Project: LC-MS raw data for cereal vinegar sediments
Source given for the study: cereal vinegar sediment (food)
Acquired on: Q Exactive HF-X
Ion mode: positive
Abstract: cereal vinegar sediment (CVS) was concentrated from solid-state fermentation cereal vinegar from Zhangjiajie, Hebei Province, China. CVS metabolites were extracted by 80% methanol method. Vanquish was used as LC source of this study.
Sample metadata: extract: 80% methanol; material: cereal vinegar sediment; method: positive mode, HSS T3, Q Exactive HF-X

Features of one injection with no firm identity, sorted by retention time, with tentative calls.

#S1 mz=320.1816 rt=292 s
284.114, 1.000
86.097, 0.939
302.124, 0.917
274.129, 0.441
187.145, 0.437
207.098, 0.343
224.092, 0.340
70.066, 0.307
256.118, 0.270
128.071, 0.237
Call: Ion C13H26N3O6+, likely [M+H]+ of C13H25N3O6; structure open. Likely class: Polypeptides.
Assigned peaks: 274.129: C12H20NO6+ (loss of CH6N2); 256.118: C12H18NO5+ (loss of CH8N2O); 224.092: C11H14NO4+ (loss of C2H12N2O2); 207.098: C7H15N2O5+ (loss of C6H11NO); 187.145: C9H19N2O2+ (loss of C4H7NO4); 128.071: C6H10NO2+ (loss of C7H16N2O4); 86.097: C5H12N+; 70.066: C4H8N+

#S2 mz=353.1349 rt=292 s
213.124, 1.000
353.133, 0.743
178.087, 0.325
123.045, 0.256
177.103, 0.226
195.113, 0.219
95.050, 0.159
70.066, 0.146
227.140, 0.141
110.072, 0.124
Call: Losses from the precursor: C6H8O6 to 177.103. By mass alone: 123.045 C7H7O2+, 110.072 C5H8N3+, 95.050 C6H7O+, 70.066 C4H8N+. Tentative formulas, best first: C16H21N2O7+ (81% of fragment height).

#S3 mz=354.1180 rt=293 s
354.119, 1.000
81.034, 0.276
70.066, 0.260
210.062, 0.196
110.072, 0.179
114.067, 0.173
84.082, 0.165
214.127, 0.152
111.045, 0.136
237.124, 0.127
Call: By mass alone: 114.067 C4H8N3O+, 111.045 C6H7O2+, 110.072 C5H8N3+, 84.082 C5H10N+, 81.034 C5H5O+, 70.066 C4H8N+.

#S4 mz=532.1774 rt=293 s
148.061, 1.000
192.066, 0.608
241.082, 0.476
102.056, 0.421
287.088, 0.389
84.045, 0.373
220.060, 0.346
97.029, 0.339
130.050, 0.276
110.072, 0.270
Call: By mass alone: 148.061 C5H10NO4+, 130.050 C5H8NO3+, 110.072 C5H8N3+, 102.056 C4H8NO2+, 97.029 C5H5O2+, 84.045 C4H6NO+.

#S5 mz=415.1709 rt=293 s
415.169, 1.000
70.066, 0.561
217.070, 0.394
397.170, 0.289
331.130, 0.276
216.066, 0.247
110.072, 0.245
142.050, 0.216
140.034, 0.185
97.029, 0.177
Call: By mass alone: 142.050 C6H8NO3+, 140.034 C6H6NO3+, 110.072 C5H8N3+, 97.029 C5H5O2+, 70.066 C4H8N+.

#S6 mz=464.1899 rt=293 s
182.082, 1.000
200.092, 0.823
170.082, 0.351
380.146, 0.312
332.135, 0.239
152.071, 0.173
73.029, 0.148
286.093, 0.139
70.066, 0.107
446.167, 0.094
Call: By mass alone: 170.082 C8H12NO3+, 152.071 C8H10NO2+, 73.029 C3H5O2+, 70.066 C4H8N+.

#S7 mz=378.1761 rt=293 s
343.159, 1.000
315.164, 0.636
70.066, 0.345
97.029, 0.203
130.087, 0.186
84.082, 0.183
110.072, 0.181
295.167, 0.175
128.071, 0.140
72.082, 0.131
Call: Tentative composition C16H28NO9+. A better scan would help confirm this.
Assigned peaks: 130.087: C6H12NO2+; 128.071: C6H10NO2+; 97.029: C5H5O2+; 84.082: C5H10N+; 72.082: C4H10N+; 70.066: C4H8N+

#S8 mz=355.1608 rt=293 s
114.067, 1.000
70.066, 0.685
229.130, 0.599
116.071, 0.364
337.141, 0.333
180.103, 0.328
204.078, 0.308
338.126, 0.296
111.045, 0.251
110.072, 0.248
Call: By mass alone: 116.071 C5H10NO2+, 114.067 C4H8N3O+, 111.045 C6H7O2+, 110.072 C5H8N3+, 70.066 C4H8N+. Tentative formulas, best first: C15H23N4O6+ (74% of fragment height).
